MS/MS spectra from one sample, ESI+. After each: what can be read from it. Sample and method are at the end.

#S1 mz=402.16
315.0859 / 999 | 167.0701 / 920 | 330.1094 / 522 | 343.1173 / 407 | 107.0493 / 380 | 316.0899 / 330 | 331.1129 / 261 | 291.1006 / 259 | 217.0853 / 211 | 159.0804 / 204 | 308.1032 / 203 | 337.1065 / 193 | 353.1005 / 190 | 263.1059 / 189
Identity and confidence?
Probably not a sample metabolite as such: calcium adduct ion, CaC14H34O8S+. Retention time: 2.0 min.

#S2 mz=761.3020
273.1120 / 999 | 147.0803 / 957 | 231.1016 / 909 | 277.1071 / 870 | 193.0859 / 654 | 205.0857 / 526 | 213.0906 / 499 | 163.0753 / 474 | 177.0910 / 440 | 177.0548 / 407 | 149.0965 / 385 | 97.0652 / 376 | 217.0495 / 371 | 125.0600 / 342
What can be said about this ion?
Fragments with one fitting formula: 149.0965 C10H13O+, 125.0600 C7H9O2+, 97.0652 C6H9O+. Retention time: 2.0 min.

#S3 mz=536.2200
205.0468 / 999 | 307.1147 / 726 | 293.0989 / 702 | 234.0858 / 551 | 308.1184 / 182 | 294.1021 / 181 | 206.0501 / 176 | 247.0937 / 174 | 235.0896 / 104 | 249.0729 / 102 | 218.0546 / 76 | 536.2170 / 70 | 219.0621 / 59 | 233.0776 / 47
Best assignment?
[M+Na]+ of C25H36O11; best candidate, uncertain: COc1cc(C(O)C(CO)Oc2c(OC)cc(CCCO)cc2OC)cc(OC)c1OC(CO)CO. What was isolated is the M+1 isotope of that ion. Retention time: 2.2 min.

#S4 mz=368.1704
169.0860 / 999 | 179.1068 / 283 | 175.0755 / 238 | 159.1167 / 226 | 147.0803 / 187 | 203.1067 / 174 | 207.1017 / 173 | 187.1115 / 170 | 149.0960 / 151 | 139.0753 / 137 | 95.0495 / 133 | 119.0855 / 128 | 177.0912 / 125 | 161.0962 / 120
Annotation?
Fragments with one fitting formula: 159.1167 C12H15+, 149.0960 C10H13O+, 119.0855 C9H11+, 95.0495 C6H7O+. Retention time: 2.1 min.

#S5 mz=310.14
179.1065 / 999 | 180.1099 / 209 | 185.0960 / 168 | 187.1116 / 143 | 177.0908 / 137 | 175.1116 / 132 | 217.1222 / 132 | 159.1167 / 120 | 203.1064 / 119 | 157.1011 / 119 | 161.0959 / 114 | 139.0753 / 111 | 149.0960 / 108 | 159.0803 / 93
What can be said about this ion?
Fragments with one fitting formula: 161.0959 C11H13O+, 159.1167 C12H15+, 157.1011 C12H13+, 149.0960 C10H13O+. Retention time: 2.1 min.

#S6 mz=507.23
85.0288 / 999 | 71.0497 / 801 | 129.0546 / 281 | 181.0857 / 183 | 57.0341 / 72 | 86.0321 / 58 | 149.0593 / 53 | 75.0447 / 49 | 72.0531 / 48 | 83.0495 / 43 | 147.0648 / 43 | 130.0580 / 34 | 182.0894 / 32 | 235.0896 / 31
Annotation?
Fragments with one fitting formula: 129.0546 C6H9O3+, 85.0288 C4H5O2+, 71.0497 C4H7O+. Retention time: 2.2 min.

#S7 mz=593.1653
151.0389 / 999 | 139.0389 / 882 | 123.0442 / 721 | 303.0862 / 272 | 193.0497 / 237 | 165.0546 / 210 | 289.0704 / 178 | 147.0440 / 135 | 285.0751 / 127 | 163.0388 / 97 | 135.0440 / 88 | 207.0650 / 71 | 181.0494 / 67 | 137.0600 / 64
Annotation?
Fragments with one fitting formula: 139.0389 C7H7O3+, 137.0600 C8H9O2+, 123.0442 C7H7O2+. Retention time: 1.9 min.

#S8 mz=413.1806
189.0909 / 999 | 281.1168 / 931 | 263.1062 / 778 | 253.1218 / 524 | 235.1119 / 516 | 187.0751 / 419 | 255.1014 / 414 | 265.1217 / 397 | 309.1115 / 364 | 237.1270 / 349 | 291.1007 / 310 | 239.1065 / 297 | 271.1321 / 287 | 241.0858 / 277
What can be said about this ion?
No annotation. Retention time: 1.9 min.

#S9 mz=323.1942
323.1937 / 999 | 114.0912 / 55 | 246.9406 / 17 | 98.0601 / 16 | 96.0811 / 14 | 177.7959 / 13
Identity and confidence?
Fragments with one fitting formula: 114.0912 C6H12NO+, 98.0601 C5H8NO+, 96.0811 C6H10N+. Retention time: 1.9 min.

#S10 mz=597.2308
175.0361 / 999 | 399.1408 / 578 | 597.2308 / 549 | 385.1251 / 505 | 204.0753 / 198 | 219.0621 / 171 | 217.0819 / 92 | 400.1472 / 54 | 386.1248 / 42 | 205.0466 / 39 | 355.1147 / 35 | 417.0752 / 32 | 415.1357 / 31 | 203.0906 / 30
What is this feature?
Unassigned. Retention time: 2.2 min.

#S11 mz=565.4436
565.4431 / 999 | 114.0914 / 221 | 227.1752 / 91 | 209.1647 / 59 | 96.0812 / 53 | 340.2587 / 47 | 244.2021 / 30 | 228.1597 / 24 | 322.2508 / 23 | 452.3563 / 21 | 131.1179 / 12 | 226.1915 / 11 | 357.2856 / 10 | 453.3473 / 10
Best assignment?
Fragments with one fitting formula: 131.1179 C6H15N2O+, 114.0914 C6H12NO+, 96.0812 C6H10N+. Retention time: 1.9 min.

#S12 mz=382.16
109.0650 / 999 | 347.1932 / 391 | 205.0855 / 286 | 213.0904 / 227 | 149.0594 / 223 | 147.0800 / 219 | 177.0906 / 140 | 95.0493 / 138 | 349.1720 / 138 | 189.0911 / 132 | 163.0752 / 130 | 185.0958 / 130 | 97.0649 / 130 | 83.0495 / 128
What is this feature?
Fragments with one fitting formula: 109.0650 C7H9O+, 97.0649 C6H9O+, 95.0493 C6H7O+, 83.0495 C5H7O+. Retention time: 2.1 min.

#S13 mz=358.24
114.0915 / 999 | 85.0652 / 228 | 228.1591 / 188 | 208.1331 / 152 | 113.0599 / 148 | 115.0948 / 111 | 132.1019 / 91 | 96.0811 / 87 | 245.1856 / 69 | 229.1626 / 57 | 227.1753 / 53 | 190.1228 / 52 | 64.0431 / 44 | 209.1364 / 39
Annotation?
Fragments with one fitting formula: 132.1019 C6H14NO2+, 114.0915 C6H12NO+, 113.0599 C6H9O2+, 96.0811 C6H10N+, 85.0652 C5H9O+. Retention time: 2.0 min.

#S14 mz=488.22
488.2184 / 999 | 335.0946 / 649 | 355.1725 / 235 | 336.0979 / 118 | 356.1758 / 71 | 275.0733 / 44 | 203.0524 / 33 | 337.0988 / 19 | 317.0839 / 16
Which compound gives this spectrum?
C21H36NaO11+; most likely C21H36O11 as [M+Na]+. No structure assigned. What was isolated is the M+1 isotope of that ion. Retention time: 2.1 min.

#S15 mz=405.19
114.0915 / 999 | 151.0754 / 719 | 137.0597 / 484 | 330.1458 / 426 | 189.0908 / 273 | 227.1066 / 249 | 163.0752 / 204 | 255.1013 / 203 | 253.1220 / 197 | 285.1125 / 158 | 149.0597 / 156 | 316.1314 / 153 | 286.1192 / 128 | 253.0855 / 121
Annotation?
Fragments with one fitting formula: 114.0915 C6H12NO+. Retention time: 2.3 min.

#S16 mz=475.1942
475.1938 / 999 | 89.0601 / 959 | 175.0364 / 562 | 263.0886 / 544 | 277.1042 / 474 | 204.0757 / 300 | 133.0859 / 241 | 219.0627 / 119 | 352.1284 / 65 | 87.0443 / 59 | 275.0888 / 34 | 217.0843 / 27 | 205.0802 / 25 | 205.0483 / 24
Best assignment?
Fragments with one fitting formula: 89.0601 C4H9O2+, 87.0443 C4H7O2+. Possible markers: 89.0601 (polyethylene glycol unit). Retention time: 1.8 min.

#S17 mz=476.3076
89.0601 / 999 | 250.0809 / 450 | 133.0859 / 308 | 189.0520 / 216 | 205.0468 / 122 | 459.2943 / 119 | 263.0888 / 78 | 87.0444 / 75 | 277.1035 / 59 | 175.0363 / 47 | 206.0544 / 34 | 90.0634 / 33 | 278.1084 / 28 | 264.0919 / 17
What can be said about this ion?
Fragments with one fitting formula: 89.0601 C4H9O2+, 87.0444 C4H7O2+. Possible markers: 89.0601 (polyethylene glycol unit). Retention time: 1.8 min.

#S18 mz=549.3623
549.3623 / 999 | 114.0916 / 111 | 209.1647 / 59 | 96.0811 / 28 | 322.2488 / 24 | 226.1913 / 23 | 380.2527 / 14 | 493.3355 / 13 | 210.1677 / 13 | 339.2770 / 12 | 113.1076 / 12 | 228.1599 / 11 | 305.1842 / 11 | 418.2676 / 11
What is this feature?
Fragments with one fitting formula: 114.0916 C6H12NO+, 113.1076 C6H13N2+, 96.0811 C6H10N+. Retention time: 2.3 min.

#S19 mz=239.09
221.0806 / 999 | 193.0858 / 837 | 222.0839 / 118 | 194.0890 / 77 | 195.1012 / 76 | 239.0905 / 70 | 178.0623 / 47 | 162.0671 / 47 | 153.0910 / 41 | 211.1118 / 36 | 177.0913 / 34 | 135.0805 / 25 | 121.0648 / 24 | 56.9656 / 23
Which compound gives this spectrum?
Unassigned. Retention time: 2.1 min.

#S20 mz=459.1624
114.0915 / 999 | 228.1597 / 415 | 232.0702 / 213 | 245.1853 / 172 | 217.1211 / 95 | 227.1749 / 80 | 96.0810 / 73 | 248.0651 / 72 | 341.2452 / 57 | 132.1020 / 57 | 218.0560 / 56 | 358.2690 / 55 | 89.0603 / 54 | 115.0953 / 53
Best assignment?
Fragments with one fitting formula: 132.1020 C6H14NO2+, 114.0915 C6H12NO+, 96.0810 C6H10N+, 89.0603 C4H9O2+. Retention time: 2.0 min.

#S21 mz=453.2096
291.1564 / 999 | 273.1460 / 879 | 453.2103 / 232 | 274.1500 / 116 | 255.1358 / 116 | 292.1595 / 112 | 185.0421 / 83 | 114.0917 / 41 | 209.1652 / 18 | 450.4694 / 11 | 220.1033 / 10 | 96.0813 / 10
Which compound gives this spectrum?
No confident match or formula. Retention time: 1.8 min.

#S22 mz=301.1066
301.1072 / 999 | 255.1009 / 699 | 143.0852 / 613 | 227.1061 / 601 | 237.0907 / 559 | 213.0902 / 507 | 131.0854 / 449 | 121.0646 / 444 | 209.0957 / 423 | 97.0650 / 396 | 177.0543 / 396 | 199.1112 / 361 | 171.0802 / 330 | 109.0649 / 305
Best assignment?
Fragments with one fitting formula: 143.0852 C11H11+, 131.0854 C10H11+, 121.0646 C8H9O+, 109.0649 C7H9O+, 97.0650 C6H9O+. Retention time: 2.0 min.

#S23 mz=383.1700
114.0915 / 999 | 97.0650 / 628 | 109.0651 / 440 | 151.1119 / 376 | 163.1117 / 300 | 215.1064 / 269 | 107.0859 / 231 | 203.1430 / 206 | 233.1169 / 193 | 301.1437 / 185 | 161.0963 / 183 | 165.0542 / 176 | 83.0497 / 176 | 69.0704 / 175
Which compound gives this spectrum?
Fragments with one fitting formula: 163.1117 C11H15O+, 151.1119 C10H15O+, 114.0915 C6H12NO+, 109.0651 C7H9O+, 107.0859 C8H11+, 97.0650 C6H9O+, 83.0497 C5H7O+, 69.0704 C5H9+. Retention time: 2.3 min.

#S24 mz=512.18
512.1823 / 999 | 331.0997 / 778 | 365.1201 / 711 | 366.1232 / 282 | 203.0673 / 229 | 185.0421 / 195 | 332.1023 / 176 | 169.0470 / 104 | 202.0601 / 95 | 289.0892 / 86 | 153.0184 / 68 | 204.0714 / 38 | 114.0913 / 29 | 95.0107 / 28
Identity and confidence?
C22H32NaO12+; most likely C22H32O12 as [M+Na]+. No structure assigned. What was isolated is the M+1 isotope of that ion. Retention time: 2.2 min.

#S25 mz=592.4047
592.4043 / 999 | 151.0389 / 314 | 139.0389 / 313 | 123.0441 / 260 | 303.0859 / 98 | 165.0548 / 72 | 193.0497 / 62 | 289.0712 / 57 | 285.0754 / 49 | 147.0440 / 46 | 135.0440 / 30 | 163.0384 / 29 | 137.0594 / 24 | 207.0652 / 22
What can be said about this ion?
Fragments with one fitting formula: 139.0389 C7H7O3+, 123.0441 C7H7O2+. Retention time: 1.9 min.

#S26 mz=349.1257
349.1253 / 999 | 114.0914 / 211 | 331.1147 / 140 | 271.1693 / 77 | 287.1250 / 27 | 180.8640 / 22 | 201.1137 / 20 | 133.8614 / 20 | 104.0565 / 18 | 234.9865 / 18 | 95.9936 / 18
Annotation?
Fragments with one fitting formula: 114.0914 C6H12NO+. Retention time: 1.9 min.

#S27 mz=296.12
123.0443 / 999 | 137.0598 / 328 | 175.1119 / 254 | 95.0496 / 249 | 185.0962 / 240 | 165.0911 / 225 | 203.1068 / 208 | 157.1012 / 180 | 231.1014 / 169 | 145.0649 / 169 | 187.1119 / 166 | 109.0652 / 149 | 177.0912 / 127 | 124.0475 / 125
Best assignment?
Fragments with one fitting formula: 157.1012 C12H13+, 123.0443 C7H7O2+, 95.0496 C6H7O+. Retention time: 2.1 min.

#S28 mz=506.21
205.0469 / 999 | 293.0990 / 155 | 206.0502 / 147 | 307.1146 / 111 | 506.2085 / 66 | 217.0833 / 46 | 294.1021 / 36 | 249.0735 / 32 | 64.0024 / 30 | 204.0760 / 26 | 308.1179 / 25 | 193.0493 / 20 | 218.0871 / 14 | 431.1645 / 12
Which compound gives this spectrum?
C24H34NaO10+; most likely C24H34O10 as [M+Na]+. No structure assigned. What was isolated is the M+1 isotope of that ion. Retention time: 1.9 min.

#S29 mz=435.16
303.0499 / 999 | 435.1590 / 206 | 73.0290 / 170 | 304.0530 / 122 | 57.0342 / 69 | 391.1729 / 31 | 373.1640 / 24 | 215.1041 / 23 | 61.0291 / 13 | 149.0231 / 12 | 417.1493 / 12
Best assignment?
Fragments with one fitting formula: 73.0290 C3H5O2+. Retention time: 2.0 min.

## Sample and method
Species: Euphorbiaceae
Mass spectrometer: Q-Exactive Plus
Preparation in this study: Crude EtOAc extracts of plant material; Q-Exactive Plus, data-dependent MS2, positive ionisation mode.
Material: plant crude extract
Method: Q-Exactive Plus, ddMS2, positive mode
Extract: ethyl acetate
Setting: New Caledonia
Project: New Caledonian Euphorbiaceae part1
Tags: euphorbiaceae, new-caledonia
MassIVE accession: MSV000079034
